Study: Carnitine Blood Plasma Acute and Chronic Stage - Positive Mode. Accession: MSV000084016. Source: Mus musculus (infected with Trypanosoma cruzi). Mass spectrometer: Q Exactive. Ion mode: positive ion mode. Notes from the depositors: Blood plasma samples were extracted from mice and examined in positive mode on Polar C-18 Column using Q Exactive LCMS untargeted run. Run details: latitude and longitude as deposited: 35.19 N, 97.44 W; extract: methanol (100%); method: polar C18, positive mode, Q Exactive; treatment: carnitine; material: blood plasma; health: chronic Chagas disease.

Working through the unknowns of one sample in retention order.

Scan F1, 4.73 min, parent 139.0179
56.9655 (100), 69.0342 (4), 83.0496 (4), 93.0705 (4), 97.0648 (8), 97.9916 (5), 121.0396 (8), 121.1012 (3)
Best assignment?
Probably not a sample metabolite as such: calcium adduct ion, CaC4H7N2O+. This scan alone may not settle the call. (p = 0.90)

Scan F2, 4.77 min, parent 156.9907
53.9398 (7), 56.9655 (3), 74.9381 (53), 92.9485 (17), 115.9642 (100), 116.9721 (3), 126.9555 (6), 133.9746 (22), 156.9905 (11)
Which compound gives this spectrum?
Reads as inorganic or metal-containing ion. (p = 0.80)

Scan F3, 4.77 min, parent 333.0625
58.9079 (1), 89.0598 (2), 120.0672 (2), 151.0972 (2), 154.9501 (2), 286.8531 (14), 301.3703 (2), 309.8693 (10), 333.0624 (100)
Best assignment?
Reads as inorganic or metal-containing ion. (p = 0.80)

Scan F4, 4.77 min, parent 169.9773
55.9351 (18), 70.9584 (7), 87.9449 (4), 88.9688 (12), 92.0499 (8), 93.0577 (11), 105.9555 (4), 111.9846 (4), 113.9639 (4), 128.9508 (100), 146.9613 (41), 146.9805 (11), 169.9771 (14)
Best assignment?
Reads as inorganic or metal-containing ion. (p = 0.80)

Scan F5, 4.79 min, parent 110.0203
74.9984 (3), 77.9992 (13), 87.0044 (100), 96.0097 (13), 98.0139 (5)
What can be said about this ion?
Probably not a sample metabolite as such: magnesium adduct ion, MgC2H4N3O+. This scan alone may not settle the call. (p = 0.90)

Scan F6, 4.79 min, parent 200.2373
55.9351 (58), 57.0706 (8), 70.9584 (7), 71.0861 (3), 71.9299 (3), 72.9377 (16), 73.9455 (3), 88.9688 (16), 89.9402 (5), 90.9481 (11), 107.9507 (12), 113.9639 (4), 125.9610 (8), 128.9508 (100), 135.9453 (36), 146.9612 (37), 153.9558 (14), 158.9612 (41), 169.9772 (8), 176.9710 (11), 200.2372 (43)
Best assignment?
Ion formula probably C13H30N+. The call may need more than this one scan. Some main peaks are unassigned, so the spectrum may be mixed.

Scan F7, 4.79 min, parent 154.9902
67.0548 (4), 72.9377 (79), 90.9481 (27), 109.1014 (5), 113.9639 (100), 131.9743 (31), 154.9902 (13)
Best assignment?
Reads as inorganic or metal-containing ion. (p = 0.80)

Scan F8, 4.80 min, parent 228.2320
55.9351 (4), 57.0706 (10, C4H9+), 60.0451 (29, C2H6NO+), 71.0861 (5, C5H11+), 74.0605 (1), 85.1016 (2, C6H13+), 90.9481 (2), 105.9351 (2), 113.9640 (1), 118.9427 (1), 128.9508 (3), 135.9454 (1), 146.9611 (1), 163.9402 (6), 181.9507 (2), 186.9561 (5), 228.2319 (100, C14H30NO+ precursor)
Annotation?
Ion C14H30NO+, likely [M+H]+ of C14H29NO; structure open. This scan alone may not settle the call. (p = 0.89).
Possible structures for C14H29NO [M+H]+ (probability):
- N-dodecylacetamide, CCCCCCCCCCCCNC(C)=O 0.43
- none of these 0.57
